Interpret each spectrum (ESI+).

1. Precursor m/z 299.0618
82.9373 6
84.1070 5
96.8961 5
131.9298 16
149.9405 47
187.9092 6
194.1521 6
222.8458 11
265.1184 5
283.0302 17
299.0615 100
Reads as inorganic or metal-containing ion. tR 0.4 min.

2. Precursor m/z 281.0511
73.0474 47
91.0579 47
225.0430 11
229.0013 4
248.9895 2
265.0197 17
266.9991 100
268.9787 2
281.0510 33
Reads as siloxane background ion. tR 0.2 min.

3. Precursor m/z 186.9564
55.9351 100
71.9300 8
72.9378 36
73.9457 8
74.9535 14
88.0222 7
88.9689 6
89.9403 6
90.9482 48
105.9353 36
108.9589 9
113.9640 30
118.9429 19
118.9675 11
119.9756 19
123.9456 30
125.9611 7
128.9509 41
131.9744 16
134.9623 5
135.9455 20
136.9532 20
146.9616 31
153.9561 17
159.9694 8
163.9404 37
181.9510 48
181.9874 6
Reads as inorganic or metal-containing ion. tR 0.3 min.

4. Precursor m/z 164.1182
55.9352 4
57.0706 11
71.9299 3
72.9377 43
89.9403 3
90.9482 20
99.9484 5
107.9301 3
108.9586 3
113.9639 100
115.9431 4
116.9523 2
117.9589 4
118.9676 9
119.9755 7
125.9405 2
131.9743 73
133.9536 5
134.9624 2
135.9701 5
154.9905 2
Composition C9H14N3+; not identified further. This scan alone may not settle the call. Much of the strong signal is not assigned to this ion. tR 0.3 min.

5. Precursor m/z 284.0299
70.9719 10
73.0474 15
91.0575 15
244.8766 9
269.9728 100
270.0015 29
Reads as inorganic or metal-containing ion. This scan alone may not settle the call. tR 0.2 min.

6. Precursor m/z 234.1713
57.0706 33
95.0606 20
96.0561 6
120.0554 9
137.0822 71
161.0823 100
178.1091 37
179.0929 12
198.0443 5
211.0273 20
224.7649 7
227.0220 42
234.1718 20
Likely formula C12H19N5 ([M+H]+, ion C12H20N5+). tR 0.3 min.
Assigned peaks: 57.0706 = C4H9+; 95.0606 = C5H7N2+; 96.0561 = C4H6N3+; 120.0554 = C6H6N3+; 137.0822 = C6H9N4+ (C6H11N lost); 161.0823 = C8H9N4+ (C4H11N lost); 178.1091 = C8H12N5+ (C4H8 lost); 234.1718 = precursor

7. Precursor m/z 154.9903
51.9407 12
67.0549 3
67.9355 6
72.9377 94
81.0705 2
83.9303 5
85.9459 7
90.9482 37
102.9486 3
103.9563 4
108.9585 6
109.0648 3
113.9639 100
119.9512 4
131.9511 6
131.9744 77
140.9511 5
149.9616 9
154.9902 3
Reads as inorganic or metal-containing ion. tR 0.5 min.

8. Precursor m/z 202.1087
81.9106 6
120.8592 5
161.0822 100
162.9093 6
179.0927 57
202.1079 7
Composition C10H12N5+; not identified further. This scan alone may not settle the call. tR 0.3 min.
Assigned peaks: 161.0822 = C8H9N4+ (C2H3N lost); 202.1079 = precursor

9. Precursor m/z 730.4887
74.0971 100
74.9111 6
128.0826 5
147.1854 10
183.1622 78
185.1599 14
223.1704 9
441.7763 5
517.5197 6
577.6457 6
By mass alone: 128.0826 C5H10N3O+, 74.0971 C4H12N+. Formula candidates: C42H68NO9+ (score 0.37, explains 54%). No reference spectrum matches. tR 0.5 min.

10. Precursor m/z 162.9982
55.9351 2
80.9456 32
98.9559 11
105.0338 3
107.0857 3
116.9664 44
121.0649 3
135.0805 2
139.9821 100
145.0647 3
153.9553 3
Reads as inorganic or metal-containing ion. tR 0.4 min.

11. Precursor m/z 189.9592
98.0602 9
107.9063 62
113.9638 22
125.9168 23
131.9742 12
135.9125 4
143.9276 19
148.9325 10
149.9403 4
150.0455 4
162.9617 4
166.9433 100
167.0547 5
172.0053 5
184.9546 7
Reads as inorganic or metal-containing ion. tR 0.4 min.

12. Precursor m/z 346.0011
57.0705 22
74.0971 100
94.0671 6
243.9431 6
Reads as inorganic or metal-containing ion. This scan alone may not settle the call. tR 0.3 min.

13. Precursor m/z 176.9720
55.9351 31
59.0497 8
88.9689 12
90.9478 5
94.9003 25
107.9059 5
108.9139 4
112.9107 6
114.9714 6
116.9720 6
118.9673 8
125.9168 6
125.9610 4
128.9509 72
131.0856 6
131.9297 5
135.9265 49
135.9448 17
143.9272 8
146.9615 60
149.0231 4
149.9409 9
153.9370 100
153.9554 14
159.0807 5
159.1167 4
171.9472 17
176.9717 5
Reads as inorganic or metal-containing ion. tR 0.4 min.

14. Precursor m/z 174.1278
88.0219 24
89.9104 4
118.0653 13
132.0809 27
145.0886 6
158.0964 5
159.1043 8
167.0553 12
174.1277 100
Likely 2,2,4-Trimethyl-1,2-dihydroquinoline, CC1=CC(C)(C)Nc2ccccc21 or a close isomer (C12H15N, [M+H]+). tR 0.2 min.
Assigned peaks: 118.0653 = C8H8N+ (C4H8 lost); 132.0809 = C9H10N+ (C3H6 lost); 145.0886 = C10H11N+•; 158.0964 = C11H12N+ (CH4 lost); 159.1043 = C11H13N+•; 174.1277 = precursor
Structure candidates for C12H15N [M+H]+, most likely first: 2,2,4-Trimethyl-1,2-dihydroquinoline, CC1=CC(C)(C)Nc2ccccc21 42%; other 58%

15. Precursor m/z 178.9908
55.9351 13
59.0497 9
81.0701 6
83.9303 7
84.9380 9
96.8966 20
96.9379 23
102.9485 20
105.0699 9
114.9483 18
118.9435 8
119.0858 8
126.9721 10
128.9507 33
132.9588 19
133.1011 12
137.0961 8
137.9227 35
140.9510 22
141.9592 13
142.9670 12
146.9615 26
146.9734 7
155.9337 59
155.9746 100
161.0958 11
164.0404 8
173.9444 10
Reads as inorganic or metal-containing ion. tR 0.5 min.

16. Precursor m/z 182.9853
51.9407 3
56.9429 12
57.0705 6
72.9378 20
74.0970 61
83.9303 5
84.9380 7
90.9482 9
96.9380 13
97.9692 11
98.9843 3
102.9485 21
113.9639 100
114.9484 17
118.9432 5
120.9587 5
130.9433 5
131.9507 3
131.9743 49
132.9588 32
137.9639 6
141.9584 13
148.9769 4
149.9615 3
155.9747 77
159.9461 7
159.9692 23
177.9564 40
Reads as inorganic or metal-containing ion. tR 0.4 min.

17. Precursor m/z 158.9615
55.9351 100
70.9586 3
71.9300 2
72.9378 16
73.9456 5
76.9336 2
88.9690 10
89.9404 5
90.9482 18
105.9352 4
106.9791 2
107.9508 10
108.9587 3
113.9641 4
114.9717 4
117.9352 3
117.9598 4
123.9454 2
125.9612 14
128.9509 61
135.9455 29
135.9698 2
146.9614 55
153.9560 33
Reads as inorganic or metal-containing ion. tR 0.4 min.

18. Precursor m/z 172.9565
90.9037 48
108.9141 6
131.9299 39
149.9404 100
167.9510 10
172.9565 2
Reads as inorganic or metal-containing ion. tR 0.4 min.

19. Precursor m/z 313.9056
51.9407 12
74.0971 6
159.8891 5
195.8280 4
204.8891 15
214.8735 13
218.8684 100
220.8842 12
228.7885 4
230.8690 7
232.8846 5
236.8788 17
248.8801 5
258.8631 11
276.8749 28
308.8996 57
Reads as inorganic or metal-containing ion. tR 0.4 min.

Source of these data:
Source given for the study: environmental samples
MS platform: Q Exactive
Setting: shipboard incubation experiment
Method: LC-MS/MS positive mode, Q Exactive
Material: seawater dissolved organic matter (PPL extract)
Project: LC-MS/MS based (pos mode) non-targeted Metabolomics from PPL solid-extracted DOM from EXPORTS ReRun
